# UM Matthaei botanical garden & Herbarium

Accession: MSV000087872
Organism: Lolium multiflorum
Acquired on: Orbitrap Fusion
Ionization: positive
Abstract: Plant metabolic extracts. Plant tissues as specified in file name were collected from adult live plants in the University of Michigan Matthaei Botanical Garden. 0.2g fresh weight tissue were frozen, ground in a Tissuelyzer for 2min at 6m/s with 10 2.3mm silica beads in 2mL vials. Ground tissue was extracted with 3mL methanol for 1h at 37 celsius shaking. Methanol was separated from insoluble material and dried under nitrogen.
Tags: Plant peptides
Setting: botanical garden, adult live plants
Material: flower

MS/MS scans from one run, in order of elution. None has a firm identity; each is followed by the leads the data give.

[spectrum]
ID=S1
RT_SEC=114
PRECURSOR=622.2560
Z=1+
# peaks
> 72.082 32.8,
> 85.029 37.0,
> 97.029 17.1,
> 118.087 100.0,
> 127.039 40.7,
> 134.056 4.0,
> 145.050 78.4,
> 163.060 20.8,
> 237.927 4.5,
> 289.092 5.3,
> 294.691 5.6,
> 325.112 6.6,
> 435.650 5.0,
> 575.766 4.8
Small ions: 118.087 C5H12NO2+, 97.029 C5H5O2+, 85.029 C4H5O2+, 72.082 C4H10N+. Candidate ion formulas, none certain: C36H36N3O7+ 0.15.

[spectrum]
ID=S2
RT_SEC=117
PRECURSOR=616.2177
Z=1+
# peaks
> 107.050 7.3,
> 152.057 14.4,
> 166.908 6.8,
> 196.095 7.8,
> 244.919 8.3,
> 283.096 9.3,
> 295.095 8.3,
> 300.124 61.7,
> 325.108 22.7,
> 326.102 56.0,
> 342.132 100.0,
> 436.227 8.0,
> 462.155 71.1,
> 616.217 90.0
Small ions: 107.050 C7H7O+.

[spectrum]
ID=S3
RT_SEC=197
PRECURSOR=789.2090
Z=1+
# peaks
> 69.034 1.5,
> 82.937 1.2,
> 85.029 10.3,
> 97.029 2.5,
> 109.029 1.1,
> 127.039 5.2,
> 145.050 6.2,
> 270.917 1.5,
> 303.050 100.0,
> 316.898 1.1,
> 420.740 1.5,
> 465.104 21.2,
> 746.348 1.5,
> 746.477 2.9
Neutral losses: C12H20O10 to 465.104. Fragment formulas: 465.104 C21H21O12+, 303.050 C15H11O7+. Ion C33H41O22+, likely [M+H]+ of C33H40O22; structure open. (p = 1.00).
Possible structures for C33H40O22 [M+H]+ (probability): O=c1c(OC2OC(CO)C(O)C(O)C2OC2OC(CO)C(O)C(O)C2O)c(-c2ccc(O)c(O)c2)oc2cc(OC3OC(CO)C(O)C(O)C3O)cc(O)c12, p=0.07 | O=c1c(OC2OC(CO)C(O)C(O)C2O)c(-c2ccc(O)c(O)c2)oc2cc(OC3OC(CO)C(OC4OC(CO)C(O)C(O)C4O)C(O)C3O)cc(O)c12, p=0.03 | Quercetin 3-sophorotrioside, O=c1c(OC2OC(CO)C(O)C(O)C2OC2OC(CO)C(O)C(O)C2OC2OC(CO)C(O)C(O)C2O)c(-c2ccc(O)c(O)c2)oc2cc(O)cc(O)c12, p=0.03 | other, p=0.87

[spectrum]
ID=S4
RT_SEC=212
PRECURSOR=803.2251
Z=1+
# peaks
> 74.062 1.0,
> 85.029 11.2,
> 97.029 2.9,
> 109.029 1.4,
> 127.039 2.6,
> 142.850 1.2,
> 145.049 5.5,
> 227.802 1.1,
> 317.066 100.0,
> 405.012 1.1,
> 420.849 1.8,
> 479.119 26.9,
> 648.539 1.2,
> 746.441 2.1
Neutral losses: C12H20O10 to 479.119. Fragments: 479.119 C22H23O12+, 317.066 C16H13O7+, 145.049 C6H9O4+, 85.029 C4H5O2+. [M+H]+ of C34H42O22; a weak lead is Isorhamnetin 3-gentiobioside-7-glucoside, COc1cc(-c2oc3cc(OC4OC(CO)C(O)C(O)C4O)cc(O)c3c(=O)c2OC2OC(COC3OC(CO)C(O)C(O)C3O)C(O)C(O)C2O)ccc1O or something close to it. (p = 0.53).
Possible structures for C34H42O22 [M+H]+ (probability): COc1cc(-c2oc3cc(OC4OC(COC5OC(CO)C(O)C(O)C5O)C(O)C(O)C4O)cc(O)c3c(=O)c2OC2OC(CO)C(O)C(O)C2O)ccc1O, p=0.21 | Brassicoside, COc1cc(-c2oc3cc(OC4OC(CO)C(O)C(O)C4O)cc(O)c3c(=O)c2OC2OC(CO)C(O)C(O)C2OC2OC(CO)C(O)C(O)C2O)ccc1O, p=0.05 | COc1cc(-c2oc3cc(OC4OC(CO)C(O)C(O)C4OC4OC(CO)C(O)C(O)C4O)cc(O)c3c(=O)c2OC2OC(CO)C(O)C(O)C2O)ccc1O (in silico), p=0.05 | Isorhamnetin 3-gentiobioside-7-glucoside, COc1cc(-c2oc3cc(OC4OC(CO)C(O)C(O)C4O)cc(O)c3c(=O)c2OC2OC(COC3OC(CO)C(O)C(O)C3O)C(O)C(O)C2O)ccc1O, p=0.04 | other, p=0.65

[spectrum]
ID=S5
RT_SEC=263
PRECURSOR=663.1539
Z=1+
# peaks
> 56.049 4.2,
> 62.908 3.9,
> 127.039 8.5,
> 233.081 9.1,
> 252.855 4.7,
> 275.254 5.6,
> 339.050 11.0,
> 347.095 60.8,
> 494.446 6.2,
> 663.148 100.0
Neutral losses: C12H20O10 to 339.050. Small ions: 56.049 C3H6N+.

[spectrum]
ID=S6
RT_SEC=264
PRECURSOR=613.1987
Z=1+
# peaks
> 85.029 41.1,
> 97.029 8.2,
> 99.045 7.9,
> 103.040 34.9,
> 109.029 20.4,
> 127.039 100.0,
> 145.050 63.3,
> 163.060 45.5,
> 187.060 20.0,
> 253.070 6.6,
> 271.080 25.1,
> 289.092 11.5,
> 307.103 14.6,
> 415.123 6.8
Neutral losses: C12H20O10 to 289.092. Fragments: 163.060 C6H11O5+, 145.050 C6H9O4+, 127.039 C6H7O3+, 109.029 C6H5O2+, 103.040 C4H7O3+, 85.029 C4H5O2+. Ion C24H37O18+, likely [M+H]+ of C24H36O18; structure open. (p = 0.73)

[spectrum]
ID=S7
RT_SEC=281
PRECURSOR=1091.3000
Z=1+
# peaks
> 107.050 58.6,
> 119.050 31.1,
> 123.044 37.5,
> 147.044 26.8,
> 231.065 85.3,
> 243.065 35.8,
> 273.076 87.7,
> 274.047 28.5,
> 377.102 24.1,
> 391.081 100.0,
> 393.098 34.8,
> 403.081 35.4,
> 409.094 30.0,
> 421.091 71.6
Small ions: 107.050 C7H7O+.

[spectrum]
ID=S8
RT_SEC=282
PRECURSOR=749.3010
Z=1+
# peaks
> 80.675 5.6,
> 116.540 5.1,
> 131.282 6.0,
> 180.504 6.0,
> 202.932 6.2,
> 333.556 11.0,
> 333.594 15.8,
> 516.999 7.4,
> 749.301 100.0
Ion formula C37H49O16+; adduct and structure open. Another ion of the same compound would help confirm this.

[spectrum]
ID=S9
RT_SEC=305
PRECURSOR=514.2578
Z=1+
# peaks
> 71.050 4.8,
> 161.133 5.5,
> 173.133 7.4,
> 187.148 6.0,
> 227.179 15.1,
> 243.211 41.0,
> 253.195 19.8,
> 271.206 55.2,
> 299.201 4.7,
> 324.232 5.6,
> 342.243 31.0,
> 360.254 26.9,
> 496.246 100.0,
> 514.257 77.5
Small ions: 173.133 C13H17+, 161.133 C12H17+.

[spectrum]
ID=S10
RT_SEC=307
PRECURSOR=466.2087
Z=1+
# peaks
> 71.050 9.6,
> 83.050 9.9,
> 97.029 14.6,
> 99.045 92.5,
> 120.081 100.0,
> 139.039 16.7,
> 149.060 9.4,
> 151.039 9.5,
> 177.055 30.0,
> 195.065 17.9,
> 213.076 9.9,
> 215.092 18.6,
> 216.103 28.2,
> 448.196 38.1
Best ion formula, uncertain: C23H32NO9+. (p = 0.55)

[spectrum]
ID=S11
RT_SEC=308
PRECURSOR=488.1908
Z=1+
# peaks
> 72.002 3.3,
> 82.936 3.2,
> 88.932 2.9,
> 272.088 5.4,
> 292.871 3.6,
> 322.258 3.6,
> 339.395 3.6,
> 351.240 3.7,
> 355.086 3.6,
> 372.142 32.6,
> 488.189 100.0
Best ion formula, uncertain: C23H31NNaO9+. Another ion of the same compound would help confirm this. (p = 0.71)

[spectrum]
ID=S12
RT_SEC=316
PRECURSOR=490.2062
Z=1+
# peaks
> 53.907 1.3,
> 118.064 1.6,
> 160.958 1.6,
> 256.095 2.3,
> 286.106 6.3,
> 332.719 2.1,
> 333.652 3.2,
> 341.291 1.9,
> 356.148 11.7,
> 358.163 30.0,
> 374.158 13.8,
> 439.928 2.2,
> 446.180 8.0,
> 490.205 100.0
Candidate ion formulas, none certain: C23H33NNaO9+ 0.24.

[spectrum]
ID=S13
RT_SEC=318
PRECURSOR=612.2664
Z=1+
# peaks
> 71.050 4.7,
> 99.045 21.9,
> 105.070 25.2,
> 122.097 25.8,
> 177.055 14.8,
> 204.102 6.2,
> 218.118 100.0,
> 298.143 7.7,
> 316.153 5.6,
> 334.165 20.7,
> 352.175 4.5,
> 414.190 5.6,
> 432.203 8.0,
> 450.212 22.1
Main product ions: 218.118 C13H16NO2+, 122.097 C8H12N+, 105.070 C8H9+, 99.045 C5H7O2+. Best ion formula, uncertain: C29H42NO13+. (p = 0.76)

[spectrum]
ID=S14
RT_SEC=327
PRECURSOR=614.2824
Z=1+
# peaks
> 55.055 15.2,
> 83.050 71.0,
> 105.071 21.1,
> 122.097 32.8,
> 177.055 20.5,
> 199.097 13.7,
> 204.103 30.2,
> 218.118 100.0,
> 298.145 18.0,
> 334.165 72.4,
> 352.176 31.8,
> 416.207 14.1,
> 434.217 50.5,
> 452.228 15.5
Best ion formula, uncertain: C29H44NO13+. A better scan would help confirm this. (p = 0.79)

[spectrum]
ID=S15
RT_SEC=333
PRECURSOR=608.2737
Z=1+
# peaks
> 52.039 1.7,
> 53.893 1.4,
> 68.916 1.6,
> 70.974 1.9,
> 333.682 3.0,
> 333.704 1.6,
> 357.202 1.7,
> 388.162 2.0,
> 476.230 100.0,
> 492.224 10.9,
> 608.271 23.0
Candidate ion formulas, none certain: C34H39N3NaO6+ 0.09.

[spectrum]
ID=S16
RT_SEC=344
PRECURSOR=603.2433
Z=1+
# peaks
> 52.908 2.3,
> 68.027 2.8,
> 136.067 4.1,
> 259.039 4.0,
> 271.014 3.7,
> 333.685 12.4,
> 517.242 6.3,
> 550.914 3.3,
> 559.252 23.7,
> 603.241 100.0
Best ion formula, uncertain: C29H40NaO12+. A better scan would help confirm this.

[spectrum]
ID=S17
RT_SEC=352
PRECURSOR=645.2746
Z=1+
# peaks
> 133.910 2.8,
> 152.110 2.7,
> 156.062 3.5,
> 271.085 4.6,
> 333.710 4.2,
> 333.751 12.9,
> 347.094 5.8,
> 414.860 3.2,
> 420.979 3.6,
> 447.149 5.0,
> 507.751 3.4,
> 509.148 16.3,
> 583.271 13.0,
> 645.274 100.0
Ion formula C28H46NaO15+; adduct and structure open. Another ion of the same compound would help confirm this.

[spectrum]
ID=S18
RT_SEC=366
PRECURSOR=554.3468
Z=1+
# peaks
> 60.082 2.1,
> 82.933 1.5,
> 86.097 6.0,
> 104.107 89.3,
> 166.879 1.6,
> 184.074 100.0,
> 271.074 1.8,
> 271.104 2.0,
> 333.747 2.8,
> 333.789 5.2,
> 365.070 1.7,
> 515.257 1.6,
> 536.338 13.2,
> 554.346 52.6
Neutral losses: H2O to 536.338. Fragment formulas: 536.338 C26H51NO8P+, 184.074 C5H15NO4P+, 104.107 C5H14NO+, 86.097 C5H12N+. A weak lead: PC 18:0;O, C26H52NO9P, [M+H]+. (p = 0.91)

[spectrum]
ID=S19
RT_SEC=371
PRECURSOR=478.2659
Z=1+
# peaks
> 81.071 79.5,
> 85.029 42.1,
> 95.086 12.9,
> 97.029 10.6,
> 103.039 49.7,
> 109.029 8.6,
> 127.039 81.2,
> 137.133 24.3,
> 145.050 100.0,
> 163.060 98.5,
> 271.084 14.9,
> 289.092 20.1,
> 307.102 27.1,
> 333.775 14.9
Fragment formulas: 163.060 C6H11O5+, 145.050 C6H9O4+. [M+NH4]+ of C22H36O10; a weak lead is C=CC(C)(CCC=C(C)C)OC1OC(COC(=O)CC(C)(O)CC(=O)O)C(O)C(O)C1O or something close to it. (p = 0.51).
Possible structures for C22H36O10 [M+NH4]+ (probability): C=CC(C)(CCC=C(C)C)OC1OC(COC(=O)CC(C)(O)CC(=O)O)C(O)C(O)C1O, p=0.37 | CC(C)=CCCC(C)=CCOC1OC(COC(=O)CC(C)(O)CC(=O)O)C(O)C(O)C1O (in silico), p=0.03 | other, p=0.60

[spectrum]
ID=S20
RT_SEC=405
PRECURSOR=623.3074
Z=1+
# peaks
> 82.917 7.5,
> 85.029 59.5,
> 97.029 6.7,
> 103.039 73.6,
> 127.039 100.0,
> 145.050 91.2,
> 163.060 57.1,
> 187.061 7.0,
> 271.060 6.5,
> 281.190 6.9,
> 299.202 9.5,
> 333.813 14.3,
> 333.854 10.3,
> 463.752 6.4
Fragment formulas: 145.050 C6H9O4+, 127.039 C6H7O3+, 103.039 C4H7O3+. Best ion formula, uncertain: C32H47O12+. (p = 0.79)

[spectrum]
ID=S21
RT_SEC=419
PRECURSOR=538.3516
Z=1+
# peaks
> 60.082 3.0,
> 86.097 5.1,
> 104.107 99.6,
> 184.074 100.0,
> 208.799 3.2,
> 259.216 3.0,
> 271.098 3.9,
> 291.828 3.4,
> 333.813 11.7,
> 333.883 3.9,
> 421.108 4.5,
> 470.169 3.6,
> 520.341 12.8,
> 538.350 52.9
Main product ions: 520.341 C26H51NO7P+, 184.074 C5H15NO4P+, 104.107 C5H14NO+. Likely the lipid LPC 18:1;O (C26H52NO8P, [M+H]+). (p = 0.90)

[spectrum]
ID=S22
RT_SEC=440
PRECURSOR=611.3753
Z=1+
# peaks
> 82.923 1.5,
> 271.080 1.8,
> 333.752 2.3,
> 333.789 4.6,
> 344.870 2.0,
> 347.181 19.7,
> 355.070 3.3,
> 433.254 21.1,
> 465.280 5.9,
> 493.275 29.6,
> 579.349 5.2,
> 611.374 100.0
Candidate ion formulas, none certain: C40H51O5+ 0.16.

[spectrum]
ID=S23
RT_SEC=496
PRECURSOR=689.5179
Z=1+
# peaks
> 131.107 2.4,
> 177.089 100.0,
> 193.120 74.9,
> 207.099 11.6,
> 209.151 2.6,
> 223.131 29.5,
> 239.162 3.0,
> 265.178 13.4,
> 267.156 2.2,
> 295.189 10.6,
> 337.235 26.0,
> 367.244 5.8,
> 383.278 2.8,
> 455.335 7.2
Unknown.
